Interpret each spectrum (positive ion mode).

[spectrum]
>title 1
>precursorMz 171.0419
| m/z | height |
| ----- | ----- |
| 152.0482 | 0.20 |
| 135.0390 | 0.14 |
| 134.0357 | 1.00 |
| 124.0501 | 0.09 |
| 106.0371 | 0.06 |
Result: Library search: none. Formula candidates: C9H8NaO2+ 0.10. It comes off at 16 s.

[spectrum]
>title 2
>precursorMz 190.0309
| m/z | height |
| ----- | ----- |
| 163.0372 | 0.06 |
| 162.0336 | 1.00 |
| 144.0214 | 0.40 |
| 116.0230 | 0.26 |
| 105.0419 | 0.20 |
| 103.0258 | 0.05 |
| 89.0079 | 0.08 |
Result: Probably not a sample metabolite as such: calcium adduct ion, CaC6H13NOCl+. Confidence 0.62. It comes off at 94 s.

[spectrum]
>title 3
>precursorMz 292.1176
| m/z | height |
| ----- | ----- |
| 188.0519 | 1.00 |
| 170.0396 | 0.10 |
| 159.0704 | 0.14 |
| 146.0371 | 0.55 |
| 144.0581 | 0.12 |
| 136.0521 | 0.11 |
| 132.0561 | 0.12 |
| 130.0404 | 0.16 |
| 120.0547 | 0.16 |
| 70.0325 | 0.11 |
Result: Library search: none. No confident formula. Low-mass fragments fit 132.0561 C7H6N3+, 130.0404 C7H4N3+. It comes off at 96 s.

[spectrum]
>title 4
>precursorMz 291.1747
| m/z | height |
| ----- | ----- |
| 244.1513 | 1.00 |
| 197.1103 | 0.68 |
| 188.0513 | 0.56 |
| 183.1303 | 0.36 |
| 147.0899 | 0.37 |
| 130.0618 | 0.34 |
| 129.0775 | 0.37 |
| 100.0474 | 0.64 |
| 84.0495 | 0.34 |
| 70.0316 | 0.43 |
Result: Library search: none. No confident formula. It comes off at 110 s.

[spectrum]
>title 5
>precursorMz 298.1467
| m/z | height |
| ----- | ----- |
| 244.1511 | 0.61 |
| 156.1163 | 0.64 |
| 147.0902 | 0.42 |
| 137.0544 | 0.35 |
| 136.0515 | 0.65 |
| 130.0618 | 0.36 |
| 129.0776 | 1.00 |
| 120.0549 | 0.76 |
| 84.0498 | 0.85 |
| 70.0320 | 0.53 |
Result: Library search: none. No confident formula. It comes off at 125 s.

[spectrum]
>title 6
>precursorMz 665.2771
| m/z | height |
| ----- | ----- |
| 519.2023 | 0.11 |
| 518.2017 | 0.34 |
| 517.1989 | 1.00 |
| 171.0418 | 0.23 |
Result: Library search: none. No confident formula. It comes off at 306 s.

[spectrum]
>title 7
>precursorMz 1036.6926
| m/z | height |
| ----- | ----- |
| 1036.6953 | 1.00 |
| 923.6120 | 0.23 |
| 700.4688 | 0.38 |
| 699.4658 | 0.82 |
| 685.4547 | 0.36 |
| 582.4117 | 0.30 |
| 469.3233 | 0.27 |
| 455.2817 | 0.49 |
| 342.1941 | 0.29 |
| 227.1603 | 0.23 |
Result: Ion formula probably C53H94N7O13+. This ion alone may not settle the call. Confidence 0.68. It comes off at 378 s.
Annotated peaks: 342.1941 C20H26N2O3+•; 469.3233 C20H45N4O8+; 685.4547 C38H61N4O7+; 923.6120 C52H83N4O10+ loss of CH11N3O3; 1036.6953 precursor

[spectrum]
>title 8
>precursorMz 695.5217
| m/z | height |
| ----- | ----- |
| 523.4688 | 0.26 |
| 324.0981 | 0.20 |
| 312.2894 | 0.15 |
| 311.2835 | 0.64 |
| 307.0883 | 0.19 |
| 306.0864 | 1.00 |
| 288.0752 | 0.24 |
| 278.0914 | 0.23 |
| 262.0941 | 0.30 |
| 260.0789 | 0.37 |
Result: Ion formula probably C37H76O9P+. A better scan would help confirm this. It comes off at 396 s.

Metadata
Sample origin: Bacillus sp.
MS platform: impact HD
Material: culture extract of skin isolate
Setting: human skin isolate
Medium: TSB
Extract: SPE HLB, 100% MeOH elution
Data set: Human Skin Microbiome Isolates
